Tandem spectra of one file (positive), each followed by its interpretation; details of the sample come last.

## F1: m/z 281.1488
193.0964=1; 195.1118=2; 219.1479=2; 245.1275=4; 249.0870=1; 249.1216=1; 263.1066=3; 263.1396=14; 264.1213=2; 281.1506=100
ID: Precursor loses NH3 to 264.1213, 2 H2O to 245.1275. RT 2.3 min.

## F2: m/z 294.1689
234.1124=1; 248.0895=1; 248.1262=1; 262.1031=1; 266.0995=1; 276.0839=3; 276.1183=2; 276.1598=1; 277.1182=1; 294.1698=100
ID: Ion formula probably C16H24NO4+. Another ion of the same compound would help confirm this. RT 2.4 min.

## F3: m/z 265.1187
229.0964=8 [C13H13N2O2+ (2 H2O lost)]; 247.1068=60 [C13H15N2O3+ (H2O lost)]; 247.1397=3; 265.1175=100 [C13H17N2O4+ precursor]
ID: Ion C13H17N2O4+, likely [M+H]+ of C13H16N2O4; structure open. RT 2.5 min.

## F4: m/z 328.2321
89.0591=73 [C4H9O2+]; 133.0853=100 [C6H13O3+ (C8H21NO4 lost)]; 177.1114=34 [C8H17O4+ (C6H17NO3 lost)]; 195.1221=8 [C8H19O5+ (C6H15NO2 lost)]; 239.1484=10 [C10H23O6+ (C4H11NO lost)]; 278.0022=9; 283.1740=81 [C12H27O7+ (C2H7N lost)]; 284.1782=9; 310.0284=9; 310.1294=9
ID: Ion C14H34NO7+, likely [M+NH4]+ of C14H30O7; structure open. RT 2.6 min.
Structure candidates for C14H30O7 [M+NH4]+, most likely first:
  CCOCCOCCOCCOCCOCCOCCO 58%
  other 42%

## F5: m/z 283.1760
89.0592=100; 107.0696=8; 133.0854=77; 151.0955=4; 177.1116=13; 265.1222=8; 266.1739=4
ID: Low-mass fragments fit 133.0854 C6H13O3+, 107.0696 C4H11O3+, 89.0592 C4H9O2+. Possible markers: 133.0854 (polyethylene glycol unit), 89.0592 (polyethylene glycol unit). RT 2.6 min.

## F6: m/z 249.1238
231.1116=54 [C13H15N2O2+ (H2O lost)]; 249.1227=100 [C13H17N2O3+ precursor]
ID: Ion C13H17N2O3+, likely [M+H]+ of C13H16N2O3; structure open. RT 2.7 min.
Structure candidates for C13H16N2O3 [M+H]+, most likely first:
  CC1=C(N2CC2)C(=O)C(CCO)=C(N2CC2)C1=O 7%
  Cc1c(CO)c2c(n1C)C(=O)C=C(N(C)C)C2=O 7%
  other 86%

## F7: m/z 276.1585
172.1114=1 [C12H14N+ (C4H8O3 lost)]; 187.1344=1 [C13H17N+•]; 188.1427=1 [C13H18N+ (C3H4O3 lost)]; 216.1370=1 [C14H18NO+ (C2H4O2 lost)]; 259.1079=1; 276.1584=100 [C16H22NO3+ precursor]
ID: Ion formula probably C16H22NO3+. RT 2.7 min.

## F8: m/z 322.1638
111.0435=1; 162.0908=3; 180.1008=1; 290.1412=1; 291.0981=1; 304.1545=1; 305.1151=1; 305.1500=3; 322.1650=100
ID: Ion formula probably C17H24NO5+. The call may need more than this one scan. RT 2.8 min.

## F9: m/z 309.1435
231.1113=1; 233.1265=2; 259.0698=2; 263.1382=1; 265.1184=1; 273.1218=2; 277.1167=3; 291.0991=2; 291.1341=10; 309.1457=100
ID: Precursor loses CH4O to 277.1167, 2 H2O to 273.1218, CH2O2 to 263.1382. RT 2.8 min.

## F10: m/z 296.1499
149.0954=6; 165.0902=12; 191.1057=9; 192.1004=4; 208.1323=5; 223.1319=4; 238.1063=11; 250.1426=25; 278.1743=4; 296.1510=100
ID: Low-mass fragments fit 149.0954 C10H13O+. RT 2.8 min.

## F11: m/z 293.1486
130.0855=1 [C6H12NO2+ (C9H9NO2 lost)]; 247.1119=2; 261.0869=1; 261.1220=4 [C14H17N2O3+ (CH4O lost)]; 265.1535=3 [C14H21N2O3+ (CO lost)]; 274.1062=3; 275.1082=8; 275.1380=8 [C15H19N2O3+ (H2O lost)]; 276.1215=1 [C15H18NO4+ (NH3 lost)]; 293.1494=100 [C15H21N2O4+ precursor]
ID: Ion formula probably C15H21N2O4+. RT 2.9 min.

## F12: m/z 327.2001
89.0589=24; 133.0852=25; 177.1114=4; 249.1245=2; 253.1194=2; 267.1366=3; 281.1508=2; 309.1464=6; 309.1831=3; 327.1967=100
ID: Ranked ion formulas (unconfirmed): C14H31O8+ (score 0.41, explains 39%). Low-mass fragments fit 133.0852 C6H13O3+, 89.0589 C4H9O2+. Possible markers: 133.0852 (polyethylene glycol unit), 89.0589 (polyethylene glycol unit). RT 2.9 min.

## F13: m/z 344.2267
89.0590=85 [C4H9O2+]; 133.0852=100 [C6H13O3+]; 149.1954=5; 177.1114=23 [C8H17O4+ (C6H17NO4 lost)]; 178.0011=5; 212.1263=6 [C11H18NO3+ (C3H16O5 lost)]; 326.1971=15; 326.2321=7; 327.1990=21 [C14H31O8+ (NH3 lost)]; 334.0638=5
ID: Tentatively heptaethylene glycol, OCCOCCOCCOCCOCCOCCOCCO (C14H30O8, [M+NH4]+). This scan alone may not settle the call. RT 2.9 min.
Structure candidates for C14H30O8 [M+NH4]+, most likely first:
  heptaethylene glycol, OCCOCCOCCOCCOCCOCCOCCO 57%
  other 43%

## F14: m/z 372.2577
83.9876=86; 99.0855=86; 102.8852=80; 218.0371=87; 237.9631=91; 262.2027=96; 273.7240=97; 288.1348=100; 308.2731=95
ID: The ion is C16H38NO8+. This scan alone may not settle the call. RT 2.9 min.

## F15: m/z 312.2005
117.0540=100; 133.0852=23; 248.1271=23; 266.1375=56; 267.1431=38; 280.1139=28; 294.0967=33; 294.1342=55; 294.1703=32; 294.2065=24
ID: Ion C13H30NO7+, likely [M+NH4]+ of C13H26O7; structure open. RT 3.0 min.

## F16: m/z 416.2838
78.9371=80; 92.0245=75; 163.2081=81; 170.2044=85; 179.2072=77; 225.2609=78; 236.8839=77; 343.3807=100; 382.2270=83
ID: Ion formula probably C18H42NO9+. This scan alone may not settle the call. RT 3.2 min.

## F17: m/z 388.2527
89.0591=89 [C4H9O2+]; 107.0687=6 [C4H11O3+]; 133.0853=100 [C6H13O3+]; 177.1113=28 [C8H17O4+]; 370.1717=5; 371.2257=12 [C16H35O9+ (NH3 lost)]; 388.2480=27 [C16H38NO9+ precursor]
ID: Likely Octaethylene glycol, OCCOCCOCCOCCOCCOCCOCCOCCO (C16H34O9, [M+NH4]+). RT 3.2 min.
Structure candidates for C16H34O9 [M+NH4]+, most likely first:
  Octaethylene glycol, OCCOCCOCCOCCOCCOCCOCCOCCO 89%
  other 11%

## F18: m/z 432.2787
87.0435=4 [C4H7O2+]; 89.0591=79 [C4H9O2+]; 107.0697=7 [C4H11O3+]; 133.0853=100 [C6H13O3+]; 177.1114=26 [C8H17O4+]; 415.2521=5 [C18H39O10+ (NH3 lost)]
ID: Likely Nonaethylene glycol, OCCOCCOCCOCCOCCOCCOCCOCCOCCO (C18H38O10, [M+NH4]+). RT 3.4 min.
Structure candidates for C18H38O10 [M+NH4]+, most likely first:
  Nonaethylene glycol, OCCOCCOCCOCCOCCOCCOCCOCCOCCO 88%
  other 12%

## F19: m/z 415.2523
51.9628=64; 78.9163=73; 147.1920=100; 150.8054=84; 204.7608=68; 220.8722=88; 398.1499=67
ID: The ion is C18H39O10+. This scan alone may not settle the call. RT 3.4 min.

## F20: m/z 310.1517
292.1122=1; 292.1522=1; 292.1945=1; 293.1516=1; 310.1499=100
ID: Ion formula probably C16H21N3NaO2+. RT 3.5 min.

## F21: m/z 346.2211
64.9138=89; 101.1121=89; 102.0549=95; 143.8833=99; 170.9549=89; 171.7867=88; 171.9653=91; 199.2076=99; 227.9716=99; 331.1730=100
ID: The ion is C17H32NO6+. This scan alone may not settle the call. RT 3.6 min.

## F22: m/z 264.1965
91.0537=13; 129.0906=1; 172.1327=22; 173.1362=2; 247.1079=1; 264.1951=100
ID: Low-mass fragments fit 172.1327 C9H18NO2+, 129.0906 C7H13O2+, 91.0537 C7H7+. Possible markers: 91.0537 (benzyl or tropylium). RT 4.2 min.

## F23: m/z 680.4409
86.0959=6; 87.0431=14 [C4H7O2+]; 89.0591=100 [C4H9O2+]; 107.0693=9 [C4H11O3+]; 130.0846=5; 131.0682=9; 133.0853=94 [C6H13O3+]; 177.1116=26 [C8H17O4+]; 214.8940=5; 362.1782=4 [C16H28NO8+]
ID: Ion C30H66NO15+, likely [M+NH4]+ of C30H62O15; structure open. Likely class: Organooxygen compounds. RT 4.2 min.
Structure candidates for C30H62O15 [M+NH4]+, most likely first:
  CCOCCOCCOCCOCCOCCOCCOCCOCCOCCOCCOCCOCCOCCOCCO 43%
  OCCOCCOCCOCCOCCOCCOCCCCOCCOCCOCCOCCOCCOCCOCCO 17%
  other 40%

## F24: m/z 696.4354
87.0435=18 [C4H7O2+]; 89.0591=100 [C4H9O2+]; 107.0698=9 [C4H11O3+]; 130.0855=4; 131.0695=6 [C6H11O3+]; 133.0853=99 [C6H13O3+]; 175.0955=5 [C8H15O4+]; 177.1114=20 [C8H17O4+]
ID: Likely HO-PEG15-OH, OCCOCCOCCOCCOCCOCCOCCOCCOCCOCCOCCOCCOCCOCCOCCO (C30H62O16, [M+NH4]+). RT 4.3 min.
Structure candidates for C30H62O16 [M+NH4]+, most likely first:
  HO-PEG15-OH, OCCOCCOCCOCCOCCOCCOCCOCCOCCOCCOCCOCCOCCOCCOCCO 89%
  other 11%

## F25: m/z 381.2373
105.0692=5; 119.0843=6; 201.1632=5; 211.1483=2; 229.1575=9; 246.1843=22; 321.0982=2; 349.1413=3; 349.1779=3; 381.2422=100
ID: Ranked ion formulas (unconfirmed): C20H33N2O5+ (score 0.48, explains 54%). Low-mass fragments fit 119.0843 C9H11+, 105.0692 C8H9+. RT 4.8 min.

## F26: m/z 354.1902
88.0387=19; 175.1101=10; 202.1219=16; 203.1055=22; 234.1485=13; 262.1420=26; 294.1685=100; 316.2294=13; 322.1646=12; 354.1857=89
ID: Ranked ion formulas (unconfirmed): C18H28NO6+ (score 0.69, explains 73%). Assuming C18H28NO6+: peaks explained: 294.1685 C16H24NO4+, 262.1420 C15H20NO3+, 234.1485 C14H20NO2+, 203.1055 C13H15O2+, 202.1219 C13H16NO+, 175.1101 C12H15O+. Precursor loses CH4O to 322.1646, C2H4O2 to 294.1685. RT 5.0 min.

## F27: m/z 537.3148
84.9883=19; 178.1210=19 [C11H16NO+]; 336.2519=29 [C20H34NO3+]; 402.2569=28; 419.2889=36 [C24H39N2O4+ (C4H6O4 lost)]; 437.2981=65 [C24H41N2O5+ (C4H4O3 lost)]; 487.2768=100 [C27H39N2O6+ (CH6O2 lost)]; 501.2989=26; 505.2849=29; 519.3019=96 [C28H43N2O7+ (H2O lost)]
ID: Ion formula probably C28H45N2O8+. This scan alone may not settle the call. RT 5.4 min.

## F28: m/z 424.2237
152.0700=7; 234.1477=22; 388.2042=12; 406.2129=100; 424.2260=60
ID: Ranked ion formulas (unconfirmed): C21H34N3O4S+ (score 0.20, explains 83%). Precursor loses H2O to 406.2129. Low-mass fragments fit 152.0700 C8H10NO2+. RT 5.4 min.

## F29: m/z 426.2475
96.0802=87; 114.0907=35; 217.1213=26 [C14H17O2+]; 231.1370=60 [C15H19O2+ (C7H17NO5 lost)]; 249.1473=100 [C15H21O3+ (C7H15NO4 lost)]; 259.1324=38; 267.1576=35 [C15H23O4+ (C7H13NO3 lost)]; 277.1423=66 [C16H21O4+ (C6H15NO3 lost)]; 295.1540=51 [C19H21NO2+•]; 408.2394=31
ID: Ion formula probably C22H36NO7+. RT 5.4 min.

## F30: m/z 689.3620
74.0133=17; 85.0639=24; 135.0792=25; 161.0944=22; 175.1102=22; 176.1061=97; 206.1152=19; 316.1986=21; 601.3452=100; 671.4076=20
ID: Unassigned. RT 5.6 min.

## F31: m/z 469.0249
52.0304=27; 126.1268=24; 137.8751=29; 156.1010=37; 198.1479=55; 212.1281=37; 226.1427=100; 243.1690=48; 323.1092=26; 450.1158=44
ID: Low-mass fragments fit 156.1010 C8H14NO2+, 126.1268 C8H16N+. RT 5.7 min.

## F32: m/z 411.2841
375.2352=1; 393.2731=21 [C22H37N2O4+ (H2O lost)]; 411.2834=100 [C22H39N2O5+ precursor]
ID: Ion formula probably C22H39N2O5+. RT 5.8 min.

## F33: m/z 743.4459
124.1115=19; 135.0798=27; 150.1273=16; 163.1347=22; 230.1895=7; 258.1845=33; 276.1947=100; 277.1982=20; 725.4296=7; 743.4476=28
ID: Low-mass fragments fit 150.1273 C10H16N+, 135.0798 C9H11O+, 124.1115 C8H14N+. RT 5.8 min.

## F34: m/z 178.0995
55.0538=1 [C4H7+ (C4H10ClNO lost)]; 83.0849=8 [C6H11+ (C2H6ClNO lost)]; 86.0594=2 [C4H8NO+ (C4H9Cl lost)]; 97.1005=15 [C7H13+ (CH4ClNO lost)]; 100.0750=2 [C5H10NO+ (C3H7Cl lost)]; 100.1114=2 [C6H14N+ (C2H3ClO lost)]; 107.0848=2; 125.0954=12; 142.1220=6 [C8H16NO+ (HCl lost)]; 178.0983=100 [C8H17ClNO+ precursor]
ID: Tentatively 8-chlorooctanamide, NC(=O)CCCCCCCCl (C8H16ClNO, [M+H]+). RT 5.9 min.
Structure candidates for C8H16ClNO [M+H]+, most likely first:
  8-chlorooctanamide, NC(=O)CCCCCCCCl 64%
  other 36%

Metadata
MS platform: Q Exactive
Run type: standard
Study: Refractory Dissolved Organic Matter Project - Lab
